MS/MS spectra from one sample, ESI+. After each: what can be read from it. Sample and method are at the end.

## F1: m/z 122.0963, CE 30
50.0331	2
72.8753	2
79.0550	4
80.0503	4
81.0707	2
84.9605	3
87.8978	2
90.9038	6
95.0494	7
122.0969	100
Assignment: Ion formula probably C8H12N+. Retention time: 1610 s.

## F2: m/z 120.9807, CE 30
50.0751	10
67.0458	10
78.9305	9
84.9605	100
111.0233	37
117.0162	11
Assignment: Likely calcium adduct ion: CaC2H4NONa+. A better scan would help confirm this. Estimated probability 0.72. Retention time: 1610 s.

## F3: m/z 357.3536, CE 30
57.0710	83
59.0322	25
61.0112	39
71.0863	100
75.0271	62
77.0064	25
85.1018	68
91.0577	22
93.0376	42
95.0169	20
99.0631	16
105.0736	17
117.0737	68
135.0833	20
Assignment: Fragments with one fitting formula: 85.1018 C6H13+. No formula scored well. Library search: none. Retention time: 1611 s.

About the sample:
Sample origin: Homo sapiens
Acquired on: Agilent 6545 QTOF
Sample: material: breast cancer cells; extract: 80% methanol; strain: MDA-MB-231; genotype: KDM2B knockdown (shKDM2B); chromatography: Reversed phase; Agilent InfityLab Poroshell 120 SB-C18 (100 x 2.1mm, 2.7um)
Study: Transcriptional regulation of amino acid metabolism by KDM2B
